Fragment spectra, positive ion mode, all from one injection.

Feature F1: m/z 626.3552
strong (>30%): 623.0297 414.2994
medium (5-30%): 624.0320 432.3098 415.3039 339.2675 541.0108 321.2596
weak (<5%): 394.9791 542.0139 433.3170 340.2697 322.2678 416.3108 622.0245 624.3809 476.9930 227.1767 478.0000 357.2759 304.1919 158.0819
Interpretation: C32H52NO11+; most likely C32H51NO11 as [M+H]+. No structure assigned. Some main peaks are unassigned, so the spectrum may be mixed. tR 5.4 min.

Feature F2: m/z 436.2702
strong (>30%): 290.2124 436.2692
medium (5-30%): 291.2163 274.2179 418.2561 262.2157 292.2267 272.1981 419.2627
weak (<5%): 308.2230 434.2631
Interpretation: Neutral losses: H2O to 418.2561, C6H10O4 to 290.2124. Ion formula C24H38NO6+; adduct and structure open. tR 4.9 min.

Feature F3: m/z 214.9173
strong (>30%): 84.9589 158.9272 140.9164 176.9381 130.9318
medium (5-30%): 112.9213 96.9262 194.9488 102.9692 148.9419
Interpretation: Reads as inorganic or metal-containing ion. tR 0.2 min.

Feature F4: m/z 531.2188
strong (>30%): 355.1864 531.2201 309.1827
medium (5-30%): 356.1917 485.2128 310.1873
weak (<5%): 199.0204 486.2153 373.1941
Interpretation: Neutral losses: CH2O2 to 485.2128, C6H8O6 to 355.1864. C26H36NaO10+; most likely C26H36O10 as [M+Na]+. No structure assigned. tR 6.0 min.

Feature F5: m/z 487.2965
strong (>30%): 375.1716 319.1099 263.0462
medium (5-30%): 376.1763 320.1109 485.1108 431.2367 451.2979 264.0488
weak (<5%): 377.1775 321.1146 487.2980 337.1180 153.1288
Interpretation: Ion formula C29H44O4P+; adduct and structure open. This scan alone may not settle the call. tR 8.3 min.

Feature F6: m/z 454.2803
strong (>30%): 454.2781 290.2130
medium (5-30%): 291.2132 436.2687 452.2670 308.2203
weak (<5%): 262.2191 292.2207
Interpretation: Neutral losses: H2O to 436.2687, C6H10O4 to 308.2203. tR 4.5 min.

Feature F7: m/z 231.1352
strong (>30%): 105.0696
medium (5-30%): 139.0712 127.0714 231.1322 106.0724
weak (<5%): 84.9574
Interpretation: [M+H]+ of C11H14N6; best candidate, uncertain: 2-N-[(2-methylphenyl)methyl]-1,3,5-triazine-2,4,6-triamine, Cc1ccccc1CNc1nc(N)nc(N)n1. Likely class: Benzene and substituted derivatives. tR 3.5 min.
Chance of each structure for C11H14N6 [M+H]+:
  2-N-[(2-methylphenyl)methyl]-1,3,5-triazine-2,4,6-triamine, Cc1ccccc1CNc1nc(N)nc(N)n1: 51%
  2-N-[(4-methylphenyl)methyl]-1,3,5-triazine-2,4,6-triamine, Cc1ccc(CNc2nc(N)nc(N)n2)cc1: 4%
  something else: 45%

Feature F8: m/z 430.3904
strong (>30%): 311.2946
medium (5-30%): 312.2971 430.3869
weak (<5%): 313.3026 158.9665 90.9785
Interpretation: [M]+ of C25H52NO4; a weak lead is bis(2-hydroxyethyl)-methyl-(2-octadecanoyloxyethyl)azanium, CCCCCCCCCCCCCCCCCC(=O)OCC[N+](C)(CCO)CCO or something close to it. tR 8.1 min.
Chance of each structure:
  bis(2-hydroxyethyl)-methyl-(2-octadecanoyloxyethyl)azanium, CCCCCCCCCCCCCCCCCC(=O)OCC[N+](C)(CCO)CCO as [M]+: 62%
  2-(2-prop-2-enoxyethoxy)ethyl octadecanoate, C=CCOCCOCCOC(=O)CCCCCCCCCCCCCCCCC as [M+NH4]+: 4%
  2-[2-[2-(methylamino)ethoxy]ethoxy]ethyl octadecanoate, CCCCCCCCCCCCCCCCCC(=O)OCCOCCOCCNC as [M+H]+: 3%
  something else: 31%

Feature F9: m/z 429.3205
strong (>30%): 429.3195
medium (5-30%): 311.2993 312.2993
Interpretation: Best ion formula, uncertain: C24H45O6+. This scan alone may not settle the call. tR 7.8 min.

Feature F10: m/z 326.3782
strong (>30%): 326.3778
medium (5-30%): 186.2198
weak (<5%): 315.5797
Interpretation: Ion formula C22H48N+; adduct and structure open. Likely class: Organonitrogen compounds. This scan alone may not settle the call. tR 8.0 min.

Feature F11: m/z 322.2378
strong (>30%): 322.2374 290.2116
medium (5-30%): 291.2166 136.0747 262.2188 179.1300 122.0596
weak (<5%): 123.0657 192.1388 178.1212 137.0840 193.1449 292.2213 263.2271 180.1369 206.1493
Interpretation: [M+H]+ of C19H31NO3; a weak lead is methyl 12-(5-hydroxy-6-methyl-2-pyridinyl)dodecanoate, COC(=O)CCCCCCCCCCCc1ccc(O)c(C)n1 or something close to it. tR 5.3 min.
Chance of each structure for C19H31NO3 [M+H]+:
  methyl 12-(5-hydroxy-6-methyl-2-pyridinyl)dodecanoate, COC(=O)CCCCCCCCCCCc1ccc(O)c(C)n1: 27%
  something else: 73%

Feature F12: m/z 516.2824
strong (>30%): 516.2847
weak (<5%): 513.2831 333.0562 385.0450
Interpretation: Best ion formula, uncertain: C22H46NO10S+. This scan alone may not settle the call. tR 4.5 min.

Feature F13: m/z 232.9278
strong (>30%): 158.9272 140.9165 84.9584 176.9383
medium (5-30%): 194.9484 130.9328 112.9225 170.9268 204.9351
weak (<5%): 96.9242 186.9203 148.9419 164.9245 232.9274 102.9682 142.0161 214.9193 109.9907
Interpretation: Reads as inorganic or metal-containing ion. tR 0.2 min.

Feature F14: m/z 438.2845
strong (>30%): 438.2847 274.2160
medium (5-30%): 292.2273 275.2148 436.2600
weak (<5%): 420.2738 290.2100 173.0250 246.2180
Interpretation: Best ion formula, uncertain: C24H40NO6+. tR 4.8 min.

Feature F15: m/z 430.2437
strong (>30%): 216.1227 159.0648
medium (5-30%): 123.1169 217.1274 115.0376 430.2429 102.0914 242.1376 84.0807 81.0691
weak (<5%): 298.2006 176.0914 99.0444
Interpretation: Likely COC(=O)CCC(=O)OCCN1C(C)(C)CC(OC(=O)CCC(=O)OC)CC1(C)C (C21H35NO8, [M+H]+). Likely class: Carboxylic acids and derivatives. tR 4.0 min.
Chance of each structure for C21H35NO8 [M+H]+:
  COC(=O)CCC(=O)OCCN1C(C)(C)CC(OC(=O)CCC(=O)OC)CC1(C)C: 78%
  something else: 22%

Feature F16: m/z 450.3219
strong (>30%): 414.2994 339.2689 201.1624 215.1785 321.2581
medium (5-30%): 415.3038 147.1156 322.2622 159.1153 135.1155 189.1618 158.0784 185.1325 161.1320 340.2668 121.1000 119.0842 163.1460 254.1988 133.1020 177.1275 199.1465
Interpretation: Neutral losses: 2 H2O to 414.2994. Likely Glycoursodeoxycholic acid, CC(CCC(=O)NCC(=O)O)C1CCC2C3C(O)CC4CC(O)CCC4(C)C3CCC12C (C26H43NO5, [M+H]+). Likely class: Steroids and steroid derivatives. tR 5.8 min.
Chance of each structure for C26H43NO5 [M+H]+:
  Glycoursodeoxycholic acid, CC(CCC(=O)NCC(=O)O)C1CCC2C3C(O)CC4CC(O)CCC4(C)C3CCC12C: 83%
  glycodeoxycholic acid, CC(CCC(=O)NCC(=O)O)C1CCC2C3CCC4CC(O)CCC4(C)C3CC(O)C12C: 3%
  something else: 14%

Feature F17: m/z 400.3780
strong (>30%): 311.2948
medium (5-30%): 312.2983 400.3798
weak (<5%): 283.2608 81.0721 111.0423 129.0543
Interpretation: Ion formula C24H50NO3+; adduct and structure open. This scan alone may not settle the call. tR 8.3 min.

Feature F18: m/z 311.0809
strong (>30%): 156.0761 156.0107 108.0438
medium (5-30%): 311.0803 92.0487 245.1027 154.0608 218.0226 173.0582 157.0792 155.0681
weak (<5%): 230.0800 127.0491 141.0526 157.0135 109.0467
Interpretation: Likely Sulfadimethoxine, COc1cc(NS(=O)(=O)c2ccc(N)cc2)nc(OC)n1 (C12H14N4O4S, [M+H]+). Likely class: Benzene and substituted derivatives. tR 4.4 min.
Chance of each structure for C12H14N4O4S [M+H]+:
  Sulfadimethoxine, COc1cc(NS(=O)(=O)c2ccc(N)cc2)nc(OC)n1: 79%
  sulphamoprine, COc1cc(OC)nc(NS(=O)(=O)c2ccc(N)cc2)n1: 9%
  Sulfadoxine, COc1ncnc(NS(=O)(=O)c2ccc(N)cc2)c1OC: 5%
  something else: 7%

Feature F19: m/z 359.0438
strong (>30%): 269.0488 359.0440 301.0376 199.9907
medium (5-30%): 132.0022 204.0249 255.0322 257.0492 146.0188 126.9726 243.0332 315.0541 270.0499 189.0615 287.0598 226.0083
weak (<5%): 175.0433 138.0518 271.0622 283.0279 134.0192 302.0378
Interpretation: [2M+Na]+ of C5H4N4O3; best candidate, uncertain: Uric acid, O=c1[nH]c(=O)c2[nH]c(O)nc2[nH]1. This ion alone may not settle the call. tR 0.2 min.

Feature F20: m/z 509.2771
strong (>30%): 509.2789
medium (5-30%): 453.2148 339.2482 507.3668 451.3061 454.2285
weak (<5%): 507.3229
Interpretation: Best ion formula, uncertain: C29H43NaO4P+. This ion alone may not settle the call. tR 8.2 min.

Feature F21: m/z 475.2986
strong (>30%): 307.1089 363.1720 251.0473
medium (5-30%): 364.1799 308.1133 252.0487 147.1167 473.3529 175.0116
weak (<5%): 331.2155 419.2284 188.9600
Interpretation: C28H44O4P+; most likely C28H43O4P as [M+H]+. No structure assigned. Likely class: Organic phosphoric acids and derivatives. tR 8.5 min.
Chance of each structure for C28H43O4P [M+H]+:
  bis(2,4-ditert-butylphenyl) hydrogen phosphate, CC(C)(C)c1ccc(OP(=O)(O)Oc2ccc(C(C)(C)C)cc2C(C)(C)C)c(C(C)(C)C)c1: 30%
  bis(2,6-ditert-butylphenyl) hydrogen phosphate, CC(C)(C)c1cccc(C(C)(C)C)c1OP(=O)(O)Oc1c(C(C)(C)C)cccc1C(C)(C)C: 7%
  CC(C)(C)CC(C)(C)c1ccc(OP(=O)(O)Oc2ccc(C(C)(C)CC(C)(C)C)cc2)cc1: 4%
  bis(3,5-ditert-butylphenyl) hydrogen phosphate, CC(C)(C)c1cc(OP(=O)(O)Oc2cc(C(C)(C)C)cc(C(C)(C)C)c2)cc(C(C)(C)C)c1: 3%
  something else: 56%

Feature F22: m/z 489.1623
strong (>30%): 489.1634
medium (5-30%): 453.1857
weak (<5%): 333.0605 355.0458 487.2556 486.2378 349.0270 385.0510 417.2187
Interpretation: Best ion formula, uncertain: C24H31ClNaO7+. This scan alone may not settle the call. tR 4.4 min.

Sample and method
Source: Homo sapiens
Instrument: maXis
Preparation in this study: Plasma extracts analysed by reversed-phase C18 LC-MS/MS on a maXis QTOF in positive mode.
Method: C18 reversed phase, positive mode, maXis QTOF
Material: blood plasma
Data set: ONR - Human-Plasma - QTOF
